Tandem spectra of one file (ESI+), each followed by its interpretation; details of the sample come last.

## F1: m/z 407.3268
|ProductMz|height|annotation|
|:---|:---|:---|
|91.049|3||
|95.076|5||
|100.073|4||
|105.069|9|C8H9+|
|107.083|13||
|109.089|3||
|117.068|3||
|119.084|4||
|121.092|3||
|133.097|3||
|263.137|2||
|266.129|34||
|267.123|7||
|279.197|2||
|294.120|11||
|313.205|2||
|319.239|6||
|335.231|2||
|336.243|2||
|337.250|27||
|338.254|12||
|353.243|5||
|354.275|69|C24H36NO+ (loss of 2 H2O + NH3)|
|355.269|52||
|356.264|8||
|357.148|2||
|357.269|3||
|371.260|2||
|371.911|2||
|372.288|100|C24H38NO2+ (loss of H2O + NH3)|
|373.057|2||
|373.287|26||
|374.286|3||
|389.275|5||
|391.282|5||
|392.207|2||
C24H43N2O3+; most likely C24H39NO3 as [M+NH4]+. No structure assigned. Estimated probability 0.73. tR 17.5 min.

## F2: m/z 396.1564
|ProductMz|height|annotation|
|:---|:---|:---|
|98.092|1||
|102.040|1||
|105.067|7||
|106.068|1||
|107.091|1||
|115.063|1||
|118.064|1|C8H8N+|
|121.032|2||
|123.111|1||
|130.059|1||
|135.113|1||
|145.103|1||
|147.076|1|C8H12NaO+|
|246.074|1||
|249.104|1||
|258.087|1|C16H13NNaO+ (loss of C8H10O2)|
|269.899|1||
|274.091|5||
|275.089|1||
|275.177|1|C21H23+ (loss of C3NNaO3)|
|281.062|1||
|286.128|1||
|292.094|17||
|293.098|1||
|318.942|1||
|323.249|1||
|336.250|1||
|341.254|1||
|343.256|2||
|358.296|1||
|364.136|1||
|377.236|1||
|378.297|1||
|394.107|1||
|394.312|2||
|396.158|100|C24H23NNaO3+ precursor|
Tentative composition C24H23NNaO3+. Estimated probability 0.58. tR 17.6 min.
Chance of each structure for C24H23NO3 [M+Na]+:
2-[bis[(1R)-1-phenylethyl]carbamoyl]benzoic acid, CC(c1ccccc1)N(C(=O)c1ccccc1C(=O)O)C(C)c1ccccc1: 0.38
other: 0.62

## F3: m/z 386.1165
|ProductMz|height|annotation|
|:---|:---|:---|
|105.056|4||
|107.080|6|C3H11N2O2+|
|109.097|4||
|110.056|4||
|113.086|5||
|116.054|4||
|119.084|7|C9H11+|
|129.107|3||
|129.995|14|C4H4NO2S+|
|132.051|3||
|142.083|3||
|144.045|22||
|161.097|3||
|272.051|37|C18H10NS+ (loss of CH10N2O4)|
|273.030|14|C13H9N2O3S+ (loss of C6H11NO)|
|276.059|4||
|277.223|4||
|284.152|3||
|293.091|3||
|301.070|4||
|302.126|4|C19H16N3O+ (loss of H4O3S)|
|303.197|5||
|321.251|4||
|322.115|7||
|331.184|4||
|332.183|4||
|339.098|5||
|340.109|100|C18H18N3O2S+ (loss of CH2O2)|
|341.110|31||
|342.116|5||
|351.229|5||
|367.207|4||
|368.295|7||
|369.249|11||
|371.260|5||
|384.156|8||
Tentative composition C19H20N3O4S+. Estimated probability 0.63. tR 17.6 min.

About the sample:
Sample origin: Bacteria (unidentified marine isolate)
Instrument: micrOTOF-Q II
Sample metadata: material: bacterial culture extract; insecticidal activity class: C; method: C18 reverse phase, ESI positive, micrOTOF-Q II; medium: A1 liquid medium; extract: ethyl acetate
Data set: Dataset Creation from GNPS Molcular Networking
